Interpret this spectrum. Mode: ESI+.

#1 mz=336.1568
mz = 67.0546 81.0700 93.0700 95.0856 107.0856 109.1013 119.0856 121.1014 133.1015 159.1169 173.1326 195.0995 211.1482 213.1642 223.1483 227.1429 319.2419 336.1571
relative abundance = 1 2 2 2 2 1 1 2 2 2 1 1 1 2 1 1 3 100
ion = [C5H7+] [C6H9+] [C7H9+] [C7H11+] [C8H11+] [C8H13+] [C9H11+] [C9H13+] [C10H13+] [C12H15+ loss of C7H8NNaO3] [C13H17+ loss of C6H6NNaO3] [C9H16NaO3+ loss of C10H7N] [C16H19+ loss of C3H4NNaO3] [C16H21+ loss of C3H2NNaO3] [C17H19+ loss of C2H4NNaO3] [C16H19O+ loss of C3H4NNaO2] - [C19H23NNaO3+ (precursor)]
Call: Likely formula C19H23NO3 ([M+Na]+, ion C19H23NNaO3+). Another ion of the same compound would help confirm this. (p = 0.88). It comes off at 5.0 min.

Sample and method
Source: Homo sapiens
Mass spectrometer: Q Exactive
Study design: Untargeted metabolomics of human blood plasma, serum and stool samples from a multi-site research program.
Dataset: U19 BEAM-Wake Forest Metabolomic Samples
Tags: Serum, Plasma, Fecal
